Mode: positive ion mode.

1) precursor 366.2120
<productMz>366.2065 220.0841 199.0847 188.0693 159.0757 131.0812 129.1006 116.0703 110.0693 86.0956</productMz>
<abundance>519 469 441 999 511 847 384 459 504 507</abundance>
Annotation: Low-mass fragments fit 159.0757 C6H11N2O3+, 131.0812 C5H11N2O2+, 116.0703 C5H10NO2+, 86.0956 C5H12N+. Possible markers: 86.0956 (leucine or isoleucine immonium). Formula: undetermined. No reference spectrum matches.

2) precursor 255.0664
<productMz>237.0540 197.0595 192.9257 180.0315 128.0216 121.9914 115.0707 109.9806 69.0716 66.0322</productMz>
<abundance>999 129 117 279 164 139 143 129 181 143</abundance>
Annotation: Formula: undetermined. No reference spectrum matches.

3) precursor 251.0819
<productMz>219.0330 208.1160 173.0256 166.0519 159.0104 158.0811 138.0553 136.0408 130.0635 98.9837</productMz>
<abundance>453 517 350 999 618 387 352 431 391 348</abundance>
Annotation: Low-mass fragments fit 158.0811 C7H12NO3+. Formula: undetermined. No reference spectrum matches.

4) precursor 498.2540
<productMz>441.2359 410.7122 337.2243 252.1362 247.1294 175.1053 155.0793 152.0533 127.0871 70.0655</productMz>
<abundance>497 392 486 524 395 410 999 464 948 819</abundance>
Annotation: Low-mass fragments fit 127.0871 C6H11N2O+, 70.0655 C4H8N+. Possible markers: 70.0655 (proline immonium). Formula: undetermined. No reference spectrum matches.

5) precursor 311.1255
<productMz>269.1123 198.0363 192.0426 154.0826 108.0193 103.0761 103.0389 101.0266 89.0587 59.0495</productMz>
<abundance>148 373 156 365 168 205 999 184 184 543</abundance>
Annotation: Low-mass fragments fit 103.0761 C5H11O2+, 103.0389 C4H7O3+, 89.0587 C4H9O2+, 59.0495 C3H7O+. Possible markers: 89.0587 (polyethylene glycol unit). Formula: undetermined. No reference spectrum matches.

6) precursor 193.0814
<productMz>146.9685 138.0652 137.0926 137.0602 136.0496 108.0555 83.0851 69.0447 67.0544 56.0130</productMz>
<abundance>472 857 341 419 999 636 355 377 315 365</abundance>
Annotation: Low-mass fragments fit 138.0652 C6H8N3O+, 108.0555 C5H6N3+, 83.0851 C6H11+, 69.0447 C3H5N2+, 67.0544 C5H7+, 56.0130 C2H2NO+. Formula: undetermined. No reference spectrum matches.

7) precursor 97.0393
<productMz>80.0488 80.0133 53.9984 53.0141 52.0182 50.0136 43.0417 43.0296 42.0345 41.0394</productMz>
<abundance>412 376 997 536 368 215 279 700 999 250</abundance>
<label>"" "C4H2NO+ (NH3 lost)" "" "C2HN2+ (C2H4O lost)" "C3H2N+ (CH3NO lost)" "" "" "" "C2H4N+ (C2HNO lost)" "C3H5+ (CN2O lost)"</label>
Annotation: C4H5N2O+; most likely C4H4N2O as [M+H]+. No structure assigned. (p = 0.83).
Chance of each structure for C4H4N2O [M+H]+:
  Pyrimidone, Oc1ncccn1, p=12%
  3(2H)-Pyridazinone, O=c1cccn[nH]1, p=3%
  none of these, p=85%

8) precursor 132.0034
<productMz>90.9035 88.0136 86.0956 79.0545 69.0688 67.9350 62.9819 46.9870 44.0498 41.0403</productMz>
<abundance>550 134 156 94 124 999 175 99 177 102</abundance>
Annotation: Likely inorganic or metal-containing ion. This scan alone may not settle the call. (p = 0.78).

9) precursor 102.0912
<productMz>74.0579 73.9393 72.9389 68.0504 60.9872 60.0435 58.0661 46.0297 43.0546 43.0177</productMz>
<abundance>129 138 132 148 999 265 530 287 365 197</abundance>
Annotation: Ion formula C5H12NO+; adduct and structure open.

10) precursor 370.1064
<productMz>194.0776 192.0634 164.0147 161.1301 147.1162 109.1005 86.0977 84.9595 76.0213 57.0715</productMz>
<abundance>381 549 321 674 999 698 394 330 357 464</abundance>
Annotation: Low-mass fragments fit 147.1162 C11H15+, 109.1005 C8H13+. Formula: undetermined. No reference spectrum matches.

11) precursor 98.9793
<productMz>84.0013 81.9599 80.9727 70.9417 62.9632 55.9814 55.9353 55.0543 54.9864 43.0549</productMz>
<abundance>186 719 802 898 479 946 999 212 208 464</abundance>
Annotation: Likely inorganic or metal-containing ion. (p = 0.80).

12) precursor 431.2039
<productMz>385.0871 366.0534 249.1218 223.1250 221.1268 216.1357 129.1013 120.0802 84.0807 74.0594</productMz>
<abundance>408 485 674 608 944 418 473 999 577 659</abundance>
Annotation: Low-mass fragments fit 120.0802 C8H10N+, 84.0807 C5H10N+, 74.0594 C3H8NO+. Possible markers: 120.0802 (phenylalanine immonium), 84.0807 (lysine or pipecolate immonium). Formula: undetermined. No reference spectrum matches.

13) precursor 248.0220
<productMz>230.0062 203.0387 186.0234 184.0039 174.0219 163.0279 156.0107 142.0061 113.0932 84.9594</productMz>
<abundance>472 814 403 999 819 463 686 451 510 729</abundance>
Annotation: Tentative composition C8H10NO6S+. Some main peaks are unassigned, so the spectrum may be mixed.

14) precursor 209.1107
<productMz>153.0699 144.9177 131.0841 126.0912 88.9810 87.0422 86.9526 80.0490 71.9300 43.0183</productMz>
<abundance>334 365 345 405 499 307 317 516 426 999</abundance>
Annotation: Low-mass fragments fit 80.0490 C5H6N+. Formula: undetermined. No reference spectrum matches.

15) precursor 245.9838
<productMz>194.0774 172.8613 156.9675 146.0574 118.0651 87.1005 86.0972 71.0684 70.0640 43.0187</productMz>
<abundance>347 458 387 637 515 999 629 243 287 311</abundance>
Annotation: Formula: undetermined. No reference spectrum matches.

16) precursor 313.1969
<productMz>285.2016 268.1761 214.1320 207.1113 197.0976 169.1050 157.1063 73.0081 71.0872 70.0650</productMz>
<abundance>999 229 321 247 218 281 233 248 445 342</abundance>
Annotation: Losses from the precursor: CO to 285.2016, CH3NO to 268.1761. Low-mass fragments fit 70.0650 C4H8N+. Possible markers: 70.0650 (proline immonium). Formula: undetermined. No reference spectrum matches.

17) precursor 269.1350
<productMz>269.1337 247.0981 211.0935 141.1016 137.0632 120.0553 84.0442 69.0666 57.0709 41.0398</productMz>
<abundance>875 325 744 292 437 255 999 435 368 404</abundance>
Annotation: Low-mass fragments fit 120.0553 C6H6N3+. Formula: undetermined. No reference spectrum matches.

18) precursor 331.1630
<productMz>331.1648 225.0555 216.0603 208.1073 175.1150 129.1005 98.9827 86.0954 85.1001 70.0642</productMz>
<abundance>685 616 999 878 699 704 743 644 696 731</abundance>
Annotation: Low-mass fragments fit 70.0642 C4H8N+. Possible markers: 70.0642 (proline immonium). Formula: undetermined. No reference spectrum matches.

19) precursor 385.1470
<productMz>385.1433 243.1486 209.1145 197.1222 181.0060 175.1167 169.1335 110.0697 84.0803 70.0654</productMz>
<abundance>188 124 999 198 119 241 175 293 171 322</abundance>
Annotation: Losses from the precursor: C6H8O6 to 209.1145. Low-mass fragments fit 169.1335 C9H17N2O+, 84.0803 C5H10N+, 70.0654 C4H8N+. Possible markers: 84.0803 (lysine or pipecolate immonium), 70.0654 (proline immonium). Formula: undetermined. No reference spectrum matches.

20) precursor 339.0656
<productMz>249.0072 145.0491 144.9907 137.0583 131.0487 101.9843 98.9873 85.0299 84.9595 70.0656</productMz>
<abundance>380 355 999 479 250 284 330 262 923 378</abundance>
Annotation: Low-mass fragments fit 70.0656 C4H8N+. Possible markers: 70.0656 (proline immonium). Formula: undetermined. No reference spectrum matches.

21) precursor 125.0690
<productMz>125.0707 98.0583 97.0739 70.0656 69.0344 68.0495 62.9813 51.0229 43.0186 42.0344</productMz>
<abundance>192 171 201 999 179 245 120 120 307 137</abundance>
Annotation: Losses from the precursor: HCN to 98.0583, CO to 97.0739. Low-mass fragments fit 70.0656 C4H8N+, 68.0495 C4H6N+, 51.0229 C4H3+, 43.0186 C2H3O+, 42.0344 C2H4N+. Possible markers: 70.0656 (proline immonium). Formula: undetermined. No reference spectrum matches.

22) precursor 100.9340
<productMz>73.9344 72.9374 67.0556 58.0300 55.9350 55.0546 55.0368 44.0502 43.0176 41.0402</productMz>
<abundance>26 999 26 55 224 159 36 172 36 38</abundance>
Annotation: Formula: undetermined. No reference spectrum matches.

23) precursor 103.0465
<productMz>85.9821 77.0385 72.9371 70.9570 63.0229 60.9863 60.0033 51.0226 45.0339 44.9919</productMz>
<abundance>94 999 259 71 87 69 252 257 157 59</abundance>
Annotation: Formula: undetermined. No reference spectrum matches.

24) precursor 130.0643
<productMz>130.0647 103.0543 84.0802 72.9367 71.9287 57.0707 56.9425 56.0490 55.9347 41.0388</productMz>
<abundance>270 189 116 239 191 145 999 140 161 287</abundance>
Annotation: Losses from the precursor: HCN to 103.0543. Low-mass fragments fit 103.0543 C8H7+, 41.0388 C3H5+. Formula: undetermined. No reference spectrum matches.

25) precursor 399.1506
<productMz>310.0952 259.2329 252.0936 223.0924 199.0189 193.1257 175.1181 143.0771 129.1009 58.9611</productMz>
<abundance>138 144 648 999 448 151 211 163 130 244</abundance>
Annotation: Formula: undetermined. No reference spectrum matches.

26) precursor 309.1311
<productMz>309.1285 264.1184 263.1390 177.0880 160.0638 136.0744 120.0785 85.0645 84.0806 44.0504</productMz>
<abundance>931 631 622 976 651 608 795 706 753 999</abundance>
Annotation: Low-mass fragments fit 84.0806 C5H10N+. Possible markers: 84.0806 (lysine or pipecolate immonium). Formula: undetermined. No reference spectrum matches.

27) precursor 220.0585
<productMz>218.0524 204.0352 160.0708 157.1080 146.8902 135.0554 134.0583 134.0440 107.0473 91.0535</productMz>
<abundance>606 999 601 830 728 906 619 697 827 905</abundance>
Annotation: Losses from the precursor: C3H2O3 to 134.0583. Low-mass fragments fit 91.0535 C7H7+. Possible markers: 91.0535 (benzyl or tropylium). Formula: undetermined. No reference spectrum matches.

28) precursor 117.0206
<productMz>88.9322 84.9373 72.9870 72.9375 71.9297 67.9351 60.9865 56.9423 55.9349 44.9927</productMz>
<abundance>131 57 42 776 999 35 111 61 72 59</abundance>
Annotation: Likely inorganic or metal-containing ion. (p = 0.65).

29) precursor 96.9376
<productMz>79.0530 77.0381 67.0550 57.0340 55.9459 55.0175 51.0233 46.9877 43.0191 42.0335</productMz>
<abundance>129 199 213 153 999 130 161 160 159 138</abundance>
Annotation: Formula: undetermined. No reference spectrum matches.

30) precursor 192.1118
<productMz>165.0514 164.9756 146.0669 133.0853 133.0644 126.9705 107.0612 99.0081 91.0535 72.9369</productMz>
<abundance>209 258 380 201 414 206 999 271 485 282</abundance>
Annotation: Low-mass fragments fit 91.0535 C7H7+. Possible markers: 91.0535 (benzyl or tropylium). Formula: undetermined. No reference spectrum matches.

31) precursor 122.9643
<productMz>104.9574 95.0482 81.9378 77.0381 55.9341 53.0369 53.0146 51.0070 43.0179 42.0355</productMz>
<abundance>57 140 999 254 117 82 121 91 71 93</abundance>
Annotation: Formula: undetermined. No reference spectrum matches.

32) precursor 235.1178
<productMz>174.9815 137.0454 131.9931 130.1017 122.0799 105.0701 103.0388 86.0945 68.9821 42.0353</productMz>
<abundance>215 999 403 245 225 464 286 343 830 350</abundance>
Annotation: Low-mass fragments fit 103.0388 C4H7O3+. Formula: undetermined. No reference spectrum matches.

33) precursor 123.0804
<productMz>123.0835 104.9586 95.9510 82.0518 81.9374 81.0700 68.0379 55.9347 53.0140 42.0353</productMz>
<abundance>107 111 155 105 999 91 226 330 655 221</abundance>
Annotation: Tentative composition C8H11O+. This spectrum alone may not be enough to confirm it. Some main peaks are unassigned, so the spectrum may be mixed.

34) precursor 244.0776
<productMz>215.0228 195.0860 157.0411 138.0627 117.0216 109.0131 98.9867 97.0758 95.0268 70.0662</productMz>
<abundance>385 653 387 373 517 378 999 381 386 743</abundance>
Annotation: Formula: undetermined. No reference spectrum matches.

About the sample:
Source: Homo sapiens
Instrument: 6545 Q-TOF LC/MS
Study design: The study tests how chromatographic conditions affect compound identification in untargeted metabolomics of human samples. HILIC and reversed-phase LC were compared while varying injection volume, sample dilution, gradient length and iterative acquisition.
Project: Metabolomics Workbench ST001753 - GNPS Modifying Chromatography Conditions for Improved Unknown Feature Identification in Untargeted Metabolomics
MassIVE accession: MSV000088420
